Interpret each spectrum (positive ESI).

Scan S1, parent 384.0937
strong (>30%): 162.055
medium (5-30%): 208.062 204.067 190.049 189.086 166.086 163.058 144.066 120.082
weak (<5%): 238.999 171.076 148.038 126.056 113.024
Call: Ion C16H18NO10+, likely [M+H]+ of C16H17NO10; structure open. Class: Organooxygen compounds. A better scan would help confirm this. Estimated probability 0.85. RT = 2.3 min.
Assigned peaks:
126.056 = C6H8NO2+
144.066 = C6H10NO3+
162.055 = C9H8NO2+
166.086 = C9H12NO2+

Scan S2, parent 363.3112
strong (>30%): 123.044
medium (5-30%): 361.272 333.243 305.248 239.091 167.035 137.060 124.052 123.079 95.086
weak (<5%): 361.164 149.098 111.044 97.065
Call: Low-mass fragments fit 137.060 C8H9O2+, 123.044 C7H7O2+, 95.086 C7H11+. RT = 7.4 min

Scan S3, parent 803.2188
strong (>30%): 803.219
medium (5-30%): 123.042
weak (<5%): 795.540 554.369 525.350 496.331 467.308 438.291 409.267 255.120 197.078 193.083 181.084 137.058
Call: Unassigned. RT = 9.9 min

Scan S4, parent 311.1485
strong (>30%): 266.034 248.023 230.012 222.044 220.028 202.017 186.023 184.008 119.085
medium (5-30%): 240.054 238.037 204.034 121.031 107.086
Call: Low-mass fragments fit 119.085 C9H11+, 107.086 C8H11+. RT = 6.2 min

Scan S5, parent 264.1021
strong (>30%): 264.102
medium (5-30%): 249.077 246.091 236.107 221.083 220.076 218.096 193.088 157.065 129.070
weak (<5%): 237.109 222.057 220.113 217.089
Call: Ion C17H14NO2+, likely [M+H]+ of C17H13NO2; structure open. A better scan would help confirm this. Estimated probability 0.72. RT = 5.8 min.
Assigned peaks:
129.070 = C10H9+ (loss of C7H5NO2)
157.065 = C11H9O+ (loss of C6H5NO)
193.088 = C14H11N+•
217.089 = C16H11N+•
218.096 = C16H12N+ (loss of CH2O2)
220.076 = C15H10NO+ (loss of C2H4O)
220.113 = C16H14N+ (loss of CO2)
221.083 = C15H11NO+•
236.107 = C16H14NO+ (loss of CO)
246.091 = C17H12NO+ (loss of H2O)
264.102 = C17H14NO2+ (precursor)

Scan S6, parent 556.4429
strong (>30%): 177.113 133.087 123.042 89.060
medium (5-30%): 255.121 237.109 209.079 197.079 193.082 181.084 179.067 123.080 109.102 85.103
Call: Ion formula C28H62NO9+; adduct and structure open. A better scan would help confirm this. RT = 7.3 min

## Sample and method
Sample origin: Mus musculus
Instrument: maXis
Preparation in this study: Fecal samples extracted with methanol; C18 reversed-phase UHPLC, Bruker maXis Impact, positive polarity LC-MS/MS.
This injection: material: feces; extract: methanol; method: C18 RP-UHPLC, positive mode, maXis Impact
Project: SEED Mouse Fecal
